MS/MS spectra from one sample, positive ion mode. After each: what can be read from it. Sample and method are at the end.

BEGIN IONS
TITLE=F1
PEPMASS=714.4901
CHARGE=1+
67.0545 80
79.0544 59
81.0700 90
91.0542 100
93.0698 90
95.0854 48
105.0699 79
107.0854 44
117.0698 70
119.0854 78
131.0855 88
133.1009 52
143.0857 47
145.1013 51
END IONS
By mass alone: 145.1013 C11H13+, 143.0857 C11H11+, 133.1009 C10H13+, 131.0855 C10H11+, 119.0854 C9H11+, 117.0698 C9H9+, 107.0854 C8H11+, 105.0699 C8H9+, 95.0854 C7H11+, 93.0698 C7H9+, 91.0542 C7H7+, 81.0700 C6H9+, 79.0544 C6H7+, 67.0545 C5H7+. Formula candidates: C42H68NO8+ 0.13. Retention time: 6.1 min.

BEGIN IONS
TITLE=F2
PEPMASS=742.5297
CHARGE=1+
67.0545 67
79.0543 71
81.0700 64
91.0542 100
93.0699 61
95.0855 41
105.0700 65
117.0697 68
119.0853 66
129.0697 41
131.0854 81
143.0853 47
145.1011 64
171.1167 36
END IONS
By mass alone: 171.1167 C13H15+, 145.1011 C11H13+, 143.0853 C11H11+, 131.0854 C10H11+, 129.0697 C10H9+, 119.0853 C9H11+, 117.0697 C9H9+, 105.0700 C8H9+, 95.0855 C7H11+, 93.0699 C7H9+, 91.0542 C7H7+, 81.0700 C6H9+, 79.0543 C6H7+, 67.0545 C5H7+. Formula candidates: C37H76NO13+ 0.36. Retention time: 6.0 min.

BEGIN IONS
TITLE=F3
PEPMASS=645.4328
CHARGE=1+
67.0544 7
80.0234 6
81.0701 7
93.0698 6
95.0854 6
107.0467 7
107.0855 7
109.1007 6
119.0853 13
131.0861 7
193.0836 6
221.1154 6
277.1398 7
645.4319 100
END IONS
By mass alone: 131.0861 C10H11+, 119.0853 C9H11+, 109.1007 C8H13+, 107.0855 C8H11+, 95.0854 C7H11+, 93.0698 C7H9+, 81.0701 C6H9+, 67.0544 C5H7+. Formula candidates: C36H62NaO8+ 0.29. Retention time: 6.1 min.

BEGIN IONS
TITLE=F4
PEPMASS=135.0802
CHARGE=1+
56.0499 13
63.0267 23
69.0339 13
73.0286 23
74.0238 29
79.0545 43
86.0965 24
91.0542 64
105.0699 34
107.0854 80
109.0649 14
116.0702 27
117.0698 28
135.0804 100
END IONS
Precursor loses H2O to 117.0698, CO to 107.0854, CH2O to 105.0699. By mass alone: 117.0698 C9H9+, 109.0649 C7H9O+, 107.0854 C8H11+, 105.0699 C8H9+, 91.0542 C7H7+, 86.0965 C5H12N+, 79.0545 C6H7+, 69.0339 C4H5O+. Retention time: 6.2 min.

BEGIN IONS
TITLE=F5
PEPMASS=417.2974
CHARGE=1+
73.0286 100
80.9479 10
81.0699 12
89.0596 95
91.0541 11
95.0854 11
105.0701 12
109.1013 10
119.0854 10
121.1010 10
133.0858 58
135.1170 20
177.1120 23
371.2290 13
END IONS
By mass alone: 135.1170 C10H15+, 121.1010 C9H13+, 119.0854 C9H11+, 109.1013 C8H13+, 105.0701 C8H9+, 95.0854 C7H11+, 91.0541 C7H7+, 89.0596 C4H9O2+, 81.0699 C6H9+, 73.0286 C3H5O2+. Retention time: 6.0 min.

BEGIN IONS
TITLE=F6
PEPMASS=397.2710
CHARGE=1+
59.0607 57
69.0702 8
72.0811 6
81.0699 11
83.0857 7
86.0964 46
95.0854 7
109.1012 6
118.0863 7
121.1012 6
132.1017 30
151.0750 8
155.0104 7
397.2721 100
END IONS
By mass alone: 121.1012 C9H13+, 118.0863 C5H12NO2+, 109.1012 C8H13+, 95.0854 C7H11+, 86.0964 C5H12N+, 83.0857 C6H11+, 81.0699 C6H9+, 72.0811 C4H10N+, 69.0702 C5H9+, 59.0607 C2H7N2+. Formula candidates: C21H37N2O5+ 0.10. Retention time: 5.7 min.

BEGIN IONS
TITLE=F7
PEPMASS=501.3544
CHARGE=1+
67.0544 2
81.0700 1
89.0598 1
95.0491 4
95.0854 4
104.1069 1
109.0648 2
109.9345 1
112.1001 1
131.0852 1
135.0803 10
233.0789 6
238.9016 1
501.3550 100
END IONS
Tentative composition C26H54KO6+. This ion alone may not settle the call. (p = 0.58). Retention time: 5.8 min.
Annotated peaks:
  m/z 501.3550 precursor
  m/z 233.0789 C8H18KO5+
  m/z 135.0803 C9H11O+
  m/z 131.0852 C10H11+
  m/z 109.0648 C7H9O+
  m/z 95.0854 C7H11+
  m/z 95.0491 C6H7O+
  m/z 81.0700 C6H9+
  m/z 67.0544 C5H7+

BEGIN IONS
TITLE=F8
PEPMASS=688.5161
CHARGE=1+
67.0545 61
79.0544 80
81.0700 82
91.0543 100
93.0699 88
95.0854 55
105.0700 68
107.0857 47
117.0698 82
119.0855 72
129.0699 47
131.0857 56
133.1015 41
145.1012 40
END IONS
By mass alone: 145.1012 C11H13+, 133.1015 C10H13+, 131.0857 C10H11+, 129.0699 C10H9+, 119.0855 C9H11+, 117.0698 C9H9+, 107.0857 C8H11+, 105.0700 C8H9+, 95.0854 C7H11+, 93.0699 C7H9+, 91.0543 C7H7+, 81.0700 C6H9+, 79.0544 C6H7+, 67.0545 C5H7+. Formula candidates: C41H70NO7+ 0.29. Retention time: 6.2 min.

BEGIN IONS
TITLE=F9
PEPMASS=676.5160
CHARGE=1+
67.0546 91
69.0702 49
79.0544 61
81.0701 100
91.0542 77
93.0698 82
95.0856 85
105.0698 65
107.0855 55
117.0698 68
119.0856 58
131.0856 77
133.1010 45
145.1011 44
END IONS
Ion C40H70NO7+, likely [M+NH4]+ of C40H66O7; structure open. (p = 0.72). Retention time: 6.2 min.
Annotated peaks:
  m/z 145.1011 C11H13+
  m/z 133.1010 C10H13+
  m/z 131.0856 C10H11+
  m/z 119.0856 C9H11+
  m/z 117.0698 C9H9+
  m/z 107.0855 C8H11+
  m/z 105.0698 C8H9+
  m/z 95.0856 C7H11+
  m/z 93.0698 C7H9+
  m/z 91.0542 C7H7+
  m/z 81.0701 C6H9+
  m/z 79.0544 C6H7+
  m/z 69.0702 C5H9+
  m/z 67.0546 C5H7+

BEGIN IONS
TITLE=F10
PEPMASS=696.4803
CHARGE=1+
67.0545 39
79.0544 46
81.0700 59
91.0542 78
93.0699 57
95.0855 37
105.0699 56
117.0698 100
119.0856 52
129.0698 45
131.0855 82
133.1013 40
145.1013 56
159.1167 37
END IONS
By mass alone: 159.1167 C12H15+, 145.1013 C11H13+, 133.1013 C10H13+, 131.0855 C10H11+, 129.0698 C10H9+, 119.0856 C9H11+, 117.0698 C9H9+, 105.0699 C8H9+, 95.0855 C7H11+, 93.0699 C7H9+, 91.0542 C7H7+, 81.0700 C6H9+, 79.0544 C6H7+, 67.0545 C5H7+. Formula candidates: C35H71NO10P+ 0.47; C42H66NO7+ 0.11. Retention time: 6.1 min.

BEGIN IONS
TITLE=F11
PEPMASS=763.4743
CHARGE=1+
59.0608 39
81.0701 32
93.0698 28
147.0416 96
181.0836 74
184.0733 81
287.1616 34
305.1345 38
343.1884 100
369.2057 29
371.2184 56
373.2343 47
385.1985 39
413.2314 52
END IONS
By mass alone: 93.0698 C7H9+, 81.0701 C6H9+, 59.0608 C2H7N2+. Retention time: 5.8 min.

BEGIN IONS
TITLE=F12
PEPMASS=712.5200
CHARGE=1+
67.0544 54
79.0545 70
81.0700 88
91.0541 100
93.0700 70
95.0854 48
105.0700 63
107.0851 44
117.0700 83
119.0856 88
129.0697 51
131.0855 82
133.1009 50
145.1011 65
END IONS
Formula candidates: C36H74NO12+ 0.50. The first would be C36H70O12 as [M+NH4]+. Under C36H74NO12+: fragment formulas: 145.1011 C11H13+, 133.1009 C10H13+, 131.0855 C10H11+, 129.0697 C10H9+, 119.0856 C9H11+, 117.0700 C9H9+, 107.0851 C8H11+, 105.0700 C8H9+, 95.0854 C7H11+, 93.0700 C7H9+, 91.0541 C7H7+, 81.0700 C6H9+, 79.0545 C6H7+, 67.0544 C5H7+. Retention time: 6.1 min.

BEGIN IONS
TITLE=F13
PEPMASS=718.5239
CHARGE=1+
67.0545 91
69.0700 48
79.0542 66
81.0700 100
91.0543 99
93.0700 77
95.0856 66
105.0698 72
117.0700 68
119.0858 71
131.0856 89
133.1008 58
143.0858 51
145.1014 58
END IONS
Formula candidates: C42H72NO8+ 0.81. The first would be C42H71NO8 as [M+H]+. Under C42H72NO8+: fragments: 145.1014 C11H13+, 143.0858 C11H11+, 133.1008 C10H13+, 131.0856 C10H11+, 119.0858 C9H11+, 117.0700 C9H9+, 105.0698 C8H9+, 95.0856 C7H11+, 93.0700 C7H9+, 91.0543 C7H7+, 81.0700 C6H9+, 79.0542 C6H7+, 69.0700 C5H9+, 67.0545 C5H7+. Retention time: 6.2 min.

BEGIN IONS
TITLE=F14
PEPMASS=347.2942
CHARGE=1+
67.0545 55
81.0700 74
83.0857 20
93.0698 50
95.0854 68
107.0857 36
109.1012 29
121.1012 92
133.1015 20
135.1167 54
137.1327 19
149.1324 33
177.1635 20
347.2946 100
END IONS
Tentatively the lipid FA 22:4 methyl ester (C23H38O2, [M+H]+). (p = 0.54). Retention time: 6.1 min.
Annotated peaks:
  m/z 347.2946 precursor
  m/z 177.1635 C13H21+ (C10H18O2 lost)
  m/z 149.1324 C11H17+ (C12H22O2 lost)
  m/z 137.1327 C10H17+
  m/z 135.1167 C10H15+
  m/z 133.1015 C10H13+
  m/z 121.1012 C9H13+
  m/z 109.1012 C8H13+
  m/z 107.0857 C8H11+
  m/z 95.0854 C7H11+
  m/z 93.0698 C7H9+
  m/z 83.0857 C6H11+
  m/z 81.0700 C6H9+
  m/z 67.0545 C5H7+

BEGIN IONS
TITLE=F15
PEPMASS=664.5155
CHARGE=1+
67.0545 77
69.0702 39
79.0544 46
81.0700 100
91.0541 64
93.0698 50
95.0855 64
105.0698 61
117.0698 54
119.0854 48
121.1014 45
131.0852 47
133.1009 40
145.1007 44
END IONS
Formula candidates: C39H70NO7+ 0.51. Under C39H70NO7+: peaks explained: 145.1007 C11H13+, 133.1009 C10H13+, 131.0852 C10H11+, 121.1014 C9H13+, 119.0854 C9H11+, 117.0698 C9H9+, 105.0698 C8H9+, 95.0855 C7H11+, 93.0698 C7H9+, 91.0541 C7H7+, 81.0700 C6H9+, 79.0544 C6H7+, 69.0702 C5H9+, 67.0545 C5H7+. Retention time: 6.3 min.

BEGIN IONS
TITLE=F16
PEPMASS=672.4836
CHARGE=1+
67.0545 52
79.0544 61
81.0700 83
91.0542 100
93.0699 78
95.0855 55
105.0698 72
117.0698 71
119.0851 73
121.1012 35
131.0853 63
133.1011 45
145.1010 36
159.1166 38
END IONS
By mass alone: 159.1166 C12H15+, 145.1010 C11H13+, 133.1011 C10H13+, 131.0853 C10H11+, 121.1012 C9H13+, 119.0851 C9H11+, 117.0698 C9H9+, 105.0698 C8H9+, 95.0855 C7H11+, 93.0699 C7H9+, 91.0542 C7H7+, 81.0700 C6H9+, 79.0544 C6H7+, 67.0545 C5H7+. Retention time: 6.0 min.

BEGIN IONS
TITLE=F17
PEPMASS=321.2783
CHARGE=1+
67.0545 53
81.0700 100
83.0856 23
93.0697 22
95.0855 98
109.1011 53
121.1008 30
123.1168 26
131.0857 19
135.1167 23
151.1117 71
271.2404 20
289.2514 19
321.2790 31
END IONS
Ion C21H37O2+, likely [M+H]+ of C21H36O2; structure open. Likely class: Fatty Acyls. (p = 0.89). Retention time: 6.1 min.
Annotated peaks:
  m/z 321.2790 precursor
  m/z 289.2514 C20H33O+ (CH4O lost)
  m/z 271.2404 C20H31+ (CH6O2 lost)
  m/z 151.1117 C10H15O+ (C11H22O lost)
  m/z 135.1167 C10H15+ (C11H22O2 lost)
  m/z 131.0857 C10H11+ (C11H26O2 lost)
  m/z 123.1168 C9H15+ (C12H22O2 lost)
  m/z 121.1008 C9H13+
  m/z 109.1011 C8H13+
  m/z 95.0855 C7H11+
  m/z 93.0697 C7H9+
  m/z 83.0856 C6H11+
  m/z 81.0700 C6H9+
  m/z 67.0545 C5H7+

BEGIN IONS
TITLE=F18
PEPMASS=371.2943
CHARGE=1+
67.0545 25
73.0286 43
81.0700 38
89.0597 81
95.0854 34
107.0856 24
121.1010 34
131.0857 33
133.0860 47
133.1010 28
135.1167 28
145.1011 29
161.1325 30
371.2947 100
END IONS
Ion C25H39O2+, likely [M+H-2H2O]+ of C25H42O4; structure open. Likely class: Steroids and steroid derivatives. (p = 0.81). Retention time: 6.0 min.
Annotated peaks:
  m/z 371.2947 precursor
  m/z 161.1325 C12H17+
  m/z 145.1011 C11H13+
  m/z 135.1167 C10H15+
  m/z 133.1010 C10H13+
  m/z 131.0857 C10H11+
  m/z 121.1010 C9H13+
  m/z 107.0856 C8H11+
  m/z 95.0854 C7H11+
  m/z 81.0700 C6H9+
  m/z 73.0286 C3H5O2+
  m/z 67.0545 C5H7+

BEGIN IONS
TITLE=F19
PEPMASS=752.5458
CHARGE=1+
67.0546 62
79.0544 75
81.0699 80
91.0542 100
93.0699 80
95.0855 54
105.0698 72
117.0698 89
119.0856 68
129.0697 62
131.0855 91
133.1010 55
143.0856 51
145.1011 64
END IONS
Tentative composition C46H74NO7+. (p = 0.53). Retention time: 6.2 min.
Annotated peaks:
  m/z 145.1011 C11H13+
  m/z 143.0856 C11H11+
  m/z 133.1010 C10H13+
  m/z 131.0855 C10H11+
  m/z 129.0697 C10H9+
  m/z 119.0856 C9H11+
  m/z 117.0698 C9H9+
  m/z 105.0698 C8H9+
  m/z 95.0855 C7H11+
  m/z 93.0699 C7H9+
  m/z 91.0542 C7H7+
  m/z 81.0699 C6H9+
  m/z 79.0544 C6H7+
  m/z 67.0546 C5H7+

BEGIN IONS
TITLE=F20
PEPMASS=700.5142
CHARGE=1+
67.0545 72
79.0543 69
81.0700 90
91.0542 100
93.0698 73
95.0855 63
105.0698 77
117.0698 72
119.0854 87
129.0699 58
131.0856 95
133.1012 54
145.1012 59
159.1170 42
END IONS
Tentative composition C42H70NO7+. (p = 0.55). Retention time: 6.2 min.
Annotated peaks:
  m/z 159.1170 C12H15+
  m/z 145.1012 C11H13+
  m/z 133.1012 C10H13+
  m/z 131.0856 C10H11+
  m/z 129.0699 C10H9+
  m/z 119.0854 C9H11+
  m/z 117.0698 C9H9+
  m/z 105.0698 C8H9+
  m/z 95.0855 C7H11+
  m/z 93.0698 C7H9+
  m/z 91.0542 C7H7+
  m/z 81.0700 C6H9+
  m/z 79.0543 C6H7+
  m/z 67.0545 C5H7+

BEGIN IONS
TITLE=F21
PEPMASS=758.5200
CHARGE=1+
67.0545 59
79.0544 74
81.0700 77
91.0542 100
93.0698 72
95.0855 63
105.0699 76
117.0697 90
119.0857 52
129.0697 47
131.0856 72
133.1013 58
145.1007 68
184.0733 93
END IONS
Formula candidates: C44H72NO9+ 0.57. The first would be C44H71NO9 as [M+H]+. Under C44H72NO9+: fragments: 145.1007 C11H13+, 133.1013 C10H13+, 131.0856 C10H11+, 129.0697 C10H9+, 119.0857 C9H11+, 117.0697 C9H9+, 105.0699 C8H9+, 95.0855 C7H11+, 93.0698 C7H9+, 91.0542 C7H7+, 81.0700 C6H9+, 79.0544 C6H7+, 67.0545 C5H7+. Retention time: 5.9 min.

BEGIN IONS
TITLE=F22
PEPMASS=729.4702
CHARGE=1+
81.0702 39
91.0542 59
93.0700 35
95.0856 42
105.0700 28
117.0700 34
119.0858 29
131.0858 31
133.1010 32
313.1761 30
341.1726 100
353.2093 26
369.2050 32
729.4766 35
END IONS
Formula candidates: C39H70O10P+ 0.54. The first would be C39H69O10P as [M+H]+. Under C39H70O10P+: fragment formulas: 313.1761 C13H30O6P+, 133.1010 C10H13+, 131.0858 C10H11+, 119.0858 C9H11+, 117.0700 C9H9+, 105.0700 C8H9+, 95.0856 C7H11+, 93.0700 C7H9+, 91.0542 C7H7+, 81.0702 C6H9+. Retention time: 6.2 min.

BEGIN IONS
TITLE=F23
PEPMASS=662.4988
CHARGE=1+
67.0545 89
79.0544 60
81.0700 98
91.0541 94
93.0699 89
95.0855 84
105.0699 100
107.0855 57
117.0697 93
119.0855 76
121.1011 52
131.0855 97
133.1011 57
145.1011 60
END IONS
Tentative composition C39H68NO7+. (p = 0.53). Retention time: 6.1 min.
Annotated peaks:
  m/z 145.1011 C11H13+
  m/z 133.1011 C10H13+
  m/z 131.0855 C10H11+
  m/z 121.1011 C9H13+
  m/z 119.0855 C9H11+
  m/z 117.0697 C9H9+
  m/z 107.0855 C8H11+
  m/z 105.0699 C8H9+
  m/z 95.0855 C7H11+
  m/z 93.0699 C7H9+
  m/z 91.0541 C7H7+
  m/z 81.0700 C6H9+
  m/z 79.0544 C6H7+
  m/z 67.0545 C5H7+

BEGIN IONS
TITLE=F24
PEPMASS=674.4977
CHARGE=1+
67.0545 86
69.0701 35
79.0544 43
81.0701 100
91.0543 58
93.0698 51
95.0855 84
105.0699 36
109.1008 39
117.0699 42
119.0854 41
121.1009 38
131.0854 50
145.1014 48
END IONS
Tentative composition C40H68NO7+. (p = 0.57). Retention time: 6.2 min.
Annotated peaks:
  m/z 145.1014 C11H13+
  m/z 131.0854 C10H11+
  m/z 121.1009 C9H13+
  m/z 119.0854 C9H11+
  m/z 117.0699 C9H9+
  m/z 109.1008 C8H13+
  m/z 105.0699 C8H9+
  m/z 95.0855 C7H11+
  m/z 93.0698 C7H9+
  m/z 91.0543 C7H7+
  m/z 81.0701 C6H9+
  m/z 79.0544 C6H7+
  m/z 69.0701 C5H9+
  m/z 67.0545 C5H7+

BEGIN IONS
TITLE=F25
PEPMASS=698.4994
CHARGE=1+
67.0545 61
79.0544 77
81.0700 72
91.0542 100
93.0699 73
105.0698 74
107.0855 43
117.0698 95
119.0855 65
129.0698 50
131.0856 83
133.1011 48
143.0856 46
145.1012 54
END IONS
By mass alone: 145.1012 C11H13+, 143.0856 C11H11+, 133.1011 C10H13+, 131.0856 C10H11+, 129.0698 C10H9+, 119.0855 C9H11+, 117.0698 C9H9+, 107.0855 C8H11+, 105.0698 C8H9+, 93.0699 C7H9+, 91.0542 C7H7+, 81.0700 C6H9+, 79.0544 C6H7+, 67.0545 C5H7+. Formula candidates: C42H68NO7+ 0.46. Retention time: 6.0 min.

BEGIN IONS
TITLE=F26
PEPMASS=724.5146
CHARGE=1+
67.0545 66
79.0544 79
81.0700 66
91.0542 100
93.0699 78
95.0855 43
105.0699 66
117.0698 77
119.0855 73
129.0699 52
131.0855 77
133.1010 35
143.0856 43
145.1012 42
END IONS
Tentative composition C44H70NO7+. (p = 0.55). Retention time: 6.1 min.
Annotated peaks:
  m/z 145.1012 C11H13+
  m/z 143.0856 C11H11+
  m/z 133.1010 C10H13+
  m/z 131.0855 C10H11+
  m/z 129.0699 C10H9+
  m/z 119.0855 C9H11+
  m/z 117.0698 C9H9+
  m/z 105.0699 C8H9+
  m/z 95.0855 C7H11+
  m/z 93.0699 C7H9+
  m/z 91.0542 C7H7+
  m/z 81.0700 C6H9+
  m/z 79.0544 C6H7+
  m/z 67.0545 C5H7+

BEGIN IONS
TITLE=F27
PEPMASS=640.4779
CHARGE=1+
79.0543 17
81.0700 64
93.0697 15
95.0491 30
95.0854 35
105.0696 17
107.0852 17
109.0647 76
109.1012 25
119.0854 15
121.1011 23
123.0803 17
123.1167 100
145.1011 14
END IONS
Ion C36H66NO8+, likely [M+NH4]+ of C36H62O8; structure open. (p = 0.84). Retention time: 6.1 min.
Annotated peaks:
  m/z 145.1011 C11H13+
  m/z 123.1167 C9H15+
  m/z 123.0803 C8H11O+
  m/z 121.1011 C9H13+
  m/z 119.0854 C9H11+
  m/z 109.1012 C8H13+
  m/z 109.0647 C7H9O+
  m/z 107.0852 C8H11+
  m/z 105.0696 C8H9+
  m/z 95.0854 C7H11+
  m/z 95.0491 C6H7O+
  m/z 93.0697 C7H9+
  m/z 81.0700 C6H9+
  m/z 79.0543 C6H7+

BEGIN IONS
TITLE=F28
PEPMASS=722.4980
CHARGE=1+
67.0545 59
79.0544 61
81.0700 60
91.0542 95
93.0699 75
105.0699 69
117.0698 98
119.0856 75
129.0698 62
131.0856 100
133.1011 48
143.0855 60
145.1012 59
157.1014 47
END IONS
By mass alone: 157.1014 C12H13+, 145.1012 C11H13+, 143.0855 C11H11+, 133.1011 C10H13+, 131.0856 C10H11+, 129.0698 C10H9+, 119.0856 C9H11+, 117.0698 C9H9+, 105.0699 C8H9+, 93.0699 C7H9+, 91.0542 C7H7+, 81.0700 C6H9+, 79.0544 C6H7+, 67.0545 C5H7+. Formula candidates: C44H68NO7+ 0.44; C37H73NO10P+ 0.11. Retention time: 6.2 min.

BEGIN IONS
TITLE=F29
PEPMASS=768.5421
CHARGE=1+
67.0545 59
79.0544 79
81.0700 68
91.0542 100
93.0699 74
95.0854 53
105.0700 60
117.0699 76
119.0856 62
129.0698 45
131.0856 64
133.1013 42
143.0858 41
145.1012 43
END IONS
By mass alone: 145.1012 C11H13+, 143.0858 C11H11+, 133.1013 C10H13+, 131.0856 C10H11+, 129.0698 C10H9+, 119.0856 C9H11+, 117.0699 C9H9+, 105.0700 C8H9+, 95.0854 C7H11+, 93.0699 C7H9+, 91.0542 C7H7+, 81.0700 C6H9+, 79.0544 C6H7+, 67.0545 C5H7+. Retention time: 6.2 min.

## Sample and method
Source given for the study: environmental samples
Acquired on: Q Exactive
Preparation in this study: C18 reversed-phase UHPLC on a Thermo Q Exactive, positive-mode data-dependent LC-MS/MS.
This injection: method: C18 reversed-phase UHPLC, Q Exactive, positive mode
Title: EMP 500 Metabolomics
Keywords: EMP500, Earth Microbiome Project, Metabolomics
